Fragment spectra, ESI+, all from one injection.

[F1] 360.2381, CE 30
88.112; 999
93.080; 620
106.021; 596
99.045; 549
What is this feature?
Ion formula probably C18H34NO6+. A better scan would help confirm this. (p = 0.90) The spectrum may be mixed. Elutes at 4.3 min.
Fragment ions: m/z 88.112 C5H14N+; m/z 99.045 C5H7O2+

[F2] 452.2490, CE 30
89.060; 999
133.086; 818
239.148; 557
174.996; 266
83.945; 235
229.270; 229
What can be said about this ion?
Ranked ion formulas (unconfirmed): C20H38NO10+ (score 0.77, explains 77%). Assuming C20H38NO10+: fragment formulas: 239.148 C10H23O6+, 133.086 C6H13O3+, 89.060 C4H9O2+. The spectrum may be mixed. Elutes at 4.3 min.

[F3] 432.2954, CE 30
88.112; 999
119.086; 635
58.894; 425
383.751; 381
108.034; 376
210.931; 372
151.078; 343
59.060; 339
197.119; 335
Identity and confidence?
Ion formula probably C22H42NO7+. A better scan would help confirm this. Some main peaks are unassigned, so the spectrum may be mixed. The spectrum may be mixed. Elutes at 4.3 min.

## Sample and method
MS platform: Thermo Orbitrap ID-X Tribrid
Run type: pooled QC
Method: positive mode lipidomics, C18
Sample: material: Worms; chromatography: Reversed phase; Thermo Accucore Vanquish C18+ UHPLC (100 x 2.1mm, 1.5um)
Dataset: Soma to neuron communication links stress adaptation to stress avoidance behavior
